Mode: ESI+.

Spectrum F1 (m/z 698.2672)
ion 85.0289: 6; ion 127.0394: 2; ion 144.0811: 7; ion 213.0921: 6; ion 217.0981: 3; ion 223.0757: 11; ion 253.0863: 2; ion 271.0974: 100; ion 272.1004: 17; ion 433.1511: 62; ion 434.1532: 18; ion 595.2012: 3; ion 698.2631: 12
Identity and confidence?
Small ions: 144.0811 C10H10N+, 85.0289 C4H5O2+. No confident formula. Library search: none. RT = 340 s

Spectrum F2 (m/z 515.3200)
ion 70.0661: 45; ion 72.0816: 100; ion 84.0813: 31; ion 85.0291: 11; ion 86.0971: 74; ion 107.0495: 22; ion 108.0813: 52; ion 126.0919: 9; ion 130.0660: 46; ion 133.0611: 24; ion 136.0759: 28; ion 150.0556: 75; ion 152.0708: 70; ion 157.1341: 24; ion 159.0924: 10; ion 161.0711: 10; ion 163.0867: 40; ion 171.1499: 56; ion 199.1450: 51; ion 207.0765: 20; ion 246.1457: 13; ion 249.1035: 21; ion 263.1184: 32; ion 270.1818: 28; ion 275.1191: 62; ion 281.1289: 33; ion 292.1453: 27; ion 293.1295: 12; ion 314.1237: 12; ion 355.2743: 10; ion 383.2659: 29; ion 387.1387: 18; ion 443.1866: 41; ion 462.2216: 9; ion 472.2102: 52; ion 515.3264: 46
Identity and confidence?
Ion C23H43N6O7+, likely [M+H]+ of C23H42N6O7; structure open. Likely class: Carboxylic acids and derivatives. This scan alone may not settle the call. RT = 347 s.
Peaks:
70.0661 = C4H8N+
72.0816 = C4H10N+
84.0813 = C5H10N+
85.0291 = C4H5O2+
86.0971 = C5H12N+
107.0495 = C7H7O+
108.0813 = C7H10N+
126.0919 = C7H12NO+
130.0660 = C9H8N+
133.0611 = C4H9N2O3+
136.0759 = C8H10NO+
150.0556 = C8H8NO2+
152.0708 = C8H10NO2+
157.1341 = C8H17N2O+
159.0924 = C10H11N2+
161.0711 = C9H9N2O+
163.0867 = C9H11N2O+
171.1499 = C9H19N2O+
199.1450 = C10H19N2O2+
207.0765 = C8H9N5O2+•
246.1457 = C10H20N3O4+
249.1035 = C16H13N2O+
270.1818 = C13H24N3O3+
275.1191 = C18H15N2O+
281.1289 = C15H15N5O+•
314.1237 = C12H18N4O6+•
515.3264 = C23H43N6O7+ precursor

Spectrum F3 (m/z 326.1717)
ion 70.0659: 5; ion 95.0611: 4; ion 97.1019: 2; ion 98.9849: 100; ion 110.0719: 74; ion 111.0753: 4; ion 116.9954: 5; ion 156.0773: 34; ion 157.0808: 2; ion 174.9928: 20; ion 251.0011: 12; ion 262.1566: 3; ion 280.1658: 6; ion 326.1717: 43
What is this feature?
Ion C15H24N3O5+, likely [M+H]+ of C15H23N3O5; structure open. RT = 348 s

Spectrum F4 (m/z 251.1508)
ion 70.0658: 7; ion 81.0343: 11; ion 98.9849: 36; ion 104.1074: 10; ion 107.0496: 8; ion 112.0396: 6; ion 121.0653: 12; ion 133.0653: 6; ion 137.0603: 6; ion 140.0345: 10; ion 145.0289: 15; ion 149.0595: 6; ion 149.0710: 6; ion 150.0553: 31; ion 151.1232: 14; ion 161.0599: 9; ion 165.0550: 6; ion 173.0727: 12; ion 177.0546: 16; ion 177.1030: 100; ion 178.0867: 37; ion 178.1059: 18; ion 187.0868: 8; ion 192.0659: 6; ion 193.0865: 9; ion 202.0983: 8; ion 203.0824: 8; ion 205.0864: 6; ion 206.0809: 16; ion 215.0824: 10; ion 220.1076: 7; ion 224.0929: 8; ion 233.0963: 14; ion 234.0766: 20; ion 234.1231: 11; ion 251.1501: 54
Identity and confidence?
Small ions: 150.0553 C8H8NO2+, 112.0396 C5H6NO2+, 104.1074 C5H14NO+, 70.0658 C4H8N+. No confident formula. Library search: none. RT = 349 s

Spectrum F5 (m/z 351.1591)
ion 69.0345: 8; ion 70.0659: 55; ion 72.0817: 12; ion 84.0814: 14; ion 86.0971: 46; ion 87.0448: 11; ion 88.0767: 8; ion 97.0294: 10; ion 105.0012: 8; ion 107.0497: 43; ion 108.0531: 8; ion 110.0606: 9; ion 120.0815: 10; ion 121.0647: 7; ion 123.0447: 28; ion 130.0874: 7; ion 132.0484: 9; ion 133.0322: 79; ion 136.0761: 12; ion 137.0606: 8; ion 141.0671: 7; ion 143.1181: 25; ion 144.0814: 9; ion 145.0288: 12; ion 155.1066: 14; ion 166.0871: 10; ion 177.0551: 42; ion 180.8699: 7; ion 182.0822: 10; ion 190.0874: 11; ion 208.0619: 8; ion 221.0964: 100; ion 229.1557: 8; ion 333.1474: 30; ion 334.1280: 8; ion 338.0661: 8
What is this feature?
Formula candidates: C14H27N2O6S+, score 0.84. The first would be C14H26N2O6S as [M+H]+. If C14H27N2O6S+: fragment formulas: 229.1557 C11H21N2O3+, 221.0964 C8H17N2O3S+, 190.0874 C11H12NO2+, 182.0822 C9H12NO3+, 177.0551 C10H9O3+, 166.0871 C9H12NO2+, 155.1066 C9H15O2+, 145.0288 C9H5O2+, 144.0814 C10H10N+, 143.1181 C7H15N2O+, 141.0671 C6H9N2O2+, 137.0606 C8H9O2+, 136.0761 C8H10NO+, 133.0322 C5H9O2S+, 132.0484 C5H10NOS+, 130.0874 C6H12NO2+, 123.0447 C7H7O2+, 121.0647 C8H9O+, 120.0815 C8H10N+, 110.0606 C6H8NO+, 107.0497 C7H7O+, 105.0012 C3H5O2S+, 97.0294 C5H5O2+, 88.0767 C4H10NO+, 87.0448 C4H7O2+, 86.0971 C5H12N+, 84.0814 C5H10N+, 72.0817 C4H10N+, 70.0659 C4H8N+, 69.0345 C4H5O+. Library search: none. RT = 353 s

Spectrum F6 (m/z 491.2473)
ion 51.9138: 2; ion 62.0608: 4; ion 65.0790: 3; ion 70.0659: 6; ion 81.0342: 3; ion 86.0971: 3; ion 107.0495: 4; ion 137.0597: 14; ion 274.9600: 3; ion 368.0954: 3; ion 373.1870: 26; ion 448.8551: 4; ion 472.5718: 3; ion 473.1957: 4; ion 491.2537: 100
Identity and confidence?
Small ions: 107.0495 C7H7O+, 86.0971 C5H12N+, 81.0342 C5H5O+, 70.0659 C4H8N+, 62.0608 C2H8NO+. Often a marker: 70.0659 (proline immonium); isomers are possible. No confident formula. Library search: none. RT = 353 s

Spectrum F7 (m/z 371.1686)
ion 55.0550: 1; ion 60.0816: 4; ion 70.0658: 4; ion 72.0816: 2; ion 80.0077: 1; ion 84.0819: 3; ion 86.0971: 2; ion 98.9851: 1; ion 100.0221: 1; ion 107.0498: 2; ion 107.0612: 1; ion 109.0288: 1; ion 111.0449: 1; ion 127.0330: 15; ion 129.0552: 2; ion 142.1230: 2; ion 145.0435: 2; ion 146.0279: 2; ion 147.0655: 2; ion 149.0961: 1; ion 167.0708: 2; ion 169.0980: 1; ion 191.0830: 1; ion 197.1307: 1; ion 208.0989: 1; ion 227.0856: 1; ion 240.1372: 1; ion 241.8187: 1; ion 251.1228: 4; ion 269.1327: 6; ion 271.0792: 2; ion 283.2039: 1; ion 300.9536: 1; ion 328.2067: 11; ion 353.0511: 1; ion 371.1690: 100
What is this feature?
Small ions: 169.0980 C8H13N2O2+, 142.1230 C8H16NO+, 129.0552 C6H9O3+, 111.0449 C6H7O2+, 109.0288 C6H5O2+, 107.0612 C6H7N2+, 107.0498 C7H7O+, 86.0971 C5H12N+, 72.0816 C4H10N+, 70.0658 C4H8N+, 60.0816 C3H10N+, 55.0550 C4H7+. Often a marker: 86.0971 (leucine or isoleucine immonium), 70.0658 (proline immonium); isomers are possible. No confident formula. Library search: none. RT = 356 s

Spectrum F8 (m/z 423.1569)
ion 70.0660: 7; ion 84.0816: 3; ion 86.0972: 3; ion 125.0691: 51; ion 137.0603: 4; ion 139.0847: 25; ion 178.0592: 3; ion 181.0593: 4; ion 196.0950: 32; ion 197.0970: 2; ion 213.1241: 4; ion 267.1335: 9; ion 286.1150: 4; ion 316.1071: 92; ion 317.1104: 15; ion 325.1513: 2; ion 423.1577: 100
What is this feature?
Small ions: 70.0660 C4H8N+. Formula candidates: C18H28N2NaO6S+, score 0.13. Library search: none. RT = 357 s

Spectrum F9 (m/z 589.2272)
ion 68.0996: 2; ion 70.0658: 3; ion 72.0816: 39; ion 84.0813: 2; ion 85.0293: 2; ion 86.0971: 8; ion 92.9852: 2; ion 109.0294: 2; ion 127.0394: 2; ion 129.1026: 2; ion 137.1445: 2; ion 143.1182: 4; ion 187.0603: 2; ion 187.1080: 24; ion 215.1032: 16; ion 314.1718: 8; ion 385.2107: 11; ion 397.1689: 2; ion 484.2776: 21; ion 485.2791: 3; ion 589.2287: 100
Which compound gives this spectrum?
Small ions: 143.1182 C7H15N2O+, 86.0971 C5H12N+, 85.0293 C4H5O2+, 72.0816 C4H10N+, 70.0658 C4H8N+. Often a marker: 86.0971 (leucine or isoleucine immonium); isomers are possible. No confident formula. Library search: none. RT = 359 s

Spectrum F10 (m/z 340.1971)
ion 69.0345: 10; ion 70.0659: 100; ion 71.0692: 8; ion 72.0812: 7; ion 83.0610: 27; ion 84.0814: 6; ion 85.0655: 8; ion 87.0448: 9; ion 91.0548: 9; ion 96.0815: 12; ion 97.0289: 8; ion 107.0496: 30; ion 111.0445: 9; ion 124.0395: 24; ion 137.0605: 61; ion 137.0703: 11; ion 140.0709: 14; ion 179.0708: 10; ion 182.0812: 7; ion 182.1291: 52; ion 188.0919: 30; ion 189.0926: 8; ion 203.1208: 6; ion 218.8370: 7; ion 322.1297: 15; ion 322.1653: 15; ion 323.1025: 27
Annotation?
Ion formula probably C14H30NO8+. This spectrum alone may not be enough to confirm it. RT = 360 s.
Peaks:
69.0345 = C4H5O+
87.0448 = C4H7O2+
91.0548 = C7H7+
97.0289 = C5H5O2+
107.0496 = C7H7O+
111.0445 = C6H7O2+
137.0605 = C8H9O2+
179.0708 = C10H11O3+
182.0812 = C9H12NO3+

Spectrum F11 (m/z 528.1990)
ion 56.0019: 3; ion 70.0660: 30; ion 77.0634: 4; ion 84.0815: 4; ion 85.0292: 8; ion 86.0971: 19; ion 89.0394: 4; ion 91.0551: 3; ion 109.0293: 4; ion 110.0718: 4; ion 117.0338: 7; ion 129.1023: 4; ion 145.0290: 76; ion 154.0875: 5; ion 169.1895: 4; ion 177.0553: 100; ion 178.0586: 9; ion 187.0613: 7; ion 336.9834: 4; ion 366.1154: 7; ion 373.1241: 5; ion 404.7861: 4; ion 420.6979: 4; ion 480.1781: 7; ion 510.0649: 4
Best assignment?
Small ions: 154.0875 C8H12NO2+, 117.0338 C8H5O+, 86.0971 C5H12N+, 85.0292 C4H5O2+, 70.0660 C4H8N+. Often a marker: 86.0971 (leucine or isoleucine immonium), 70.0660 (proline immonium); isomers are possible. Formula candidates: C26H30N3O9+, score 0.30. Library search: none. RT = 360 s

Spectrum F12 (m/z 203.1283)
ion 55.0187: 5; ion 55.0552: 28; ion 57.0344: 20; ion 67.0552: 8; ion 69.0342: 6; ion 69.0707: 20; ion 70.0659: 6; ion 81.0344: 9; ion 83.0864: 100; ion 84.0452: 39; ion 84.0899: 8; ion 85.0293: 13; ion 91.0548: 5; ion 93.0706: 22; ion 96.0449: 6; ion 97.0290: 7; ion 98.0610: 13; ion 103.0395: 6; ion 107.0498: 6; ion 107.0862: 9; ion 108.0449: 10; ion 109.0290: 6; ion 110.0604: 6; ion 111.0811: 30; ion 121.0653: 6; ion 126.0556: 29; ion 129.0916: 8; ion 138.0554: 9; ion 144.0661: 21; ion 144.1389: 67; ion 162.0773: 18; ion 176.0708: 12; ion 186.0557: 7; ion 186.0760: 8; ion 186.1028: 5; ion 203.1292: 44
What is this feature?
Ion formula probably C10H19O4+. RT = 366 s.
Peaks:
55.0187 = C3H3O+
55.0552 = C4H7+
57.0344 = C3H5O+
67.0552 = C5H7+
69.0342 = C4H5O+
69.0707 = C5H9+
81.0344 = C5H5O+
83.0864 = C6H11+
85.0293 = C4H5O2+
91.0548 = C7H7+
93.0706 = C7H9+
97.0290 = C5H5O2+
103.0395 = C4H7O3+
107.0498 = C7H7O+
107.0862 = C8H11+
109.0290 = C6H5O2+
111.0811 = C7H11O+
121.0653 = C8H9O+
129.0916 = C7H13O2+
203.1292 = C10H19O4+ precursor

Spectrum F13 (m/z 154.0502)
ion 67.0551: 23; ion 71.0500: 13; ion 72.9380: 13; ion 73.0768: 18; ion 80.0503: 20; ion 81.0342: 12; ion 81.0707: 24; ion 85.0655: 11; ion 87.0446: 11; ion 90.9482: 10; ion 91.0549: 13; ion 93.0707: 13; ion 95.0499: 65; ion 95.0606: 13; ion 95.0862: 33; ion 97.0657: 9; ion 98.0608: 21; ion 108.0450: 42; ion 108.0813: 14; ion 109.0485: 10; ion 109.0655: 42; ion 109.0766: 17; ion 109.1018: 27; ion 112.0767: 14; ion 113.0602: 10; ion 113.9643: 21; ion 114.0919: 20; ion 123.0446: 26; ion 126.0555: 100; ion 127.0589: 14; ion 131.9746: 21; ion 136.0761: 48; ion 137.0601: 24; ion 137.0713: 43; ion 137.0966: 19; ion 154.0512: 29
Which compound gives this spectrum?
Ion C7H8NO3+, likely [M+H]+ of C7H7NO3; structure open. Much of the strong signal is not assigned to this ion. RT = 371 s

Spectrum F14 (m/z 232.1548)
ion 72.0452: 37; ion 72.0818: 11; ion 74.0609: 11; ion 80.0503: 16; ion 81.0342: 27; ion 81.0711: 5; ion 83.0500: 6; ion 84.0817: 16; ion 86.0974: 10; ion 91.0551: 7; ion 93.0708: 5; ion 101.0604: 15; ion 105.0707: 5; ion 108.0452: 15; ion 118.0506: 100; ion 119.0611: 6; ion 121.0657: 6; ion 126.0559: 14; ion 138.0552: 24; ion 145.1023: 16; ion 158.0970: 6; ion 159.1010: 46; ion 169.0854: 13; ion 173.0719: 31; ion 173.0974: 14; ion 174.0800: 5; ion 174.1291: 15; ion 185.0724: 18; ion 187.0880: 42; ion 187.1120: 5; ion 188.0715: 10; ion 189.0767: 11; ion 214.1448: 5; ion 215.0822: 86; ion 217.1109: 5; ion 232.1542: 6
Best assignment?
The ion is C11H22NO4+. RT = 371 s

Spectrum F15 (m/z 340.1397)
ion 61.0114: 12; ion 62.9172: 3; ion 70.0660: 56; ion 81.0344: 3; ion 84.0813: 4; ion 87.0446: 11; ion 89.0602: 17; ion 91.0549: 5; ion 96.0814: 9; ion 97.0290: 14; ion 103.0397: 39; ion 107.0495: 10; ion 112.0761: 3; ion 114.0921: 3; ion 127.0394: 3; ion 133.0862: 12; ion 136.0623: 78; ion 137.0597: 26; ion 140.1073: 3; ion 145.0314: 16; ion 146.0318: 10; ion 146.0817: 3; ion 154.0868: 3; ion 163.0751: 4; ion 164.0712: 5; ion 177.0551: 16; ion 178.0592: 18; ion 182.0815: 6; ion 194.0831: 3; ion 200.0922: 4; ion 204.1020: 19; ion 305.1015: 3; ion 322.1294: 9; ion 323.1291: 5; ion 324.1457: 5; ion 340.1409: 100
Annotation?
Ion formula probably C16H22NO7+. This spectrum alone may not be enough to confirm it. RT = 372 s.
Peaks:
70.0660 = C4H8N+
81.0344 = C5H5O+
84.0813 = C5H10N+
87.0446 = C4H7O2+
89.0602 = C4H9O2+
91.0549 = C7H7+
96.0814 = C6H10N+
97.0290 = C5H5O2+
103.0397 = C4H7O3+
107.0495 = C7H7O+
127.0394 = C6H7O3+
133.0862 = C6H13O3+
137.0597 = C8H9O2+
146.0817 = C6H12NO3+
164.0712 = C9H10NO2+
177.0551 = C10H9O3+
182.0815 = C9H12NO3+
194.0831 = C10H12NO3+
200.0922 = C9H14NO4+
322.1294 = C16H20NO6+
340.1409 = C16H22NO7+ precursor

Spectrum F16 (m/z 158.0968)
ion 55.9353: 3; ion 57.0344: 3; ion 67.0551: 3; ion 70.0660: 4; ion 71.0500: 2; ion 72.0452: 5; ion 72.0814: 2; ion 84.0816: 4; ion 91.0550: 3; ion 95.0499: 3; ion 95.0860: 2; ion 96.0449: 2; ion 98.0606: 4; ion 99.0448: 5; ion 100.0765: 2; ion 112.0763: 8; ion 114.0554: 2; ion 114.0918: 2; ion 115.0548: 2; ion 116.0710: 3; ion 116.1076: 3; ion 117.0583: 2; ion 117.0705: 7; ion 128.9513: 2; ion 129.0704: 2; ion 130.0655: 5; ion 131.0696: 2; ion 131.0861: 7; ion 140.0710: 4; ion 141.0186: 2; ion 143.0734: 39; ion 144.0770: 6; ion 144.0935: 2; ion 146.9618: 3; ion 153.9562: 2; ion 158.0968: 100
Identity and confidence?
Ion C11H12N+, likely [M+H]+ of C11H11N; structure open. RT = 374 s.
Peaks:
67.0551 = C5H7+
70.0660 = C4H8N+
91.0550 = C7H7+
115.0548 = C9H7+
117.0705 = C9H9+
129.0704 = C10H9+
130.0655 = C9H8N+
131.0861 = C10H11+
143.0734 = C10H9N+•
158.0968 = C11H12N+ precursor

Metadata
Organism or sample type: Cyrtopodium glutiniferum
MS platform: Q Exactive Plus
Preparation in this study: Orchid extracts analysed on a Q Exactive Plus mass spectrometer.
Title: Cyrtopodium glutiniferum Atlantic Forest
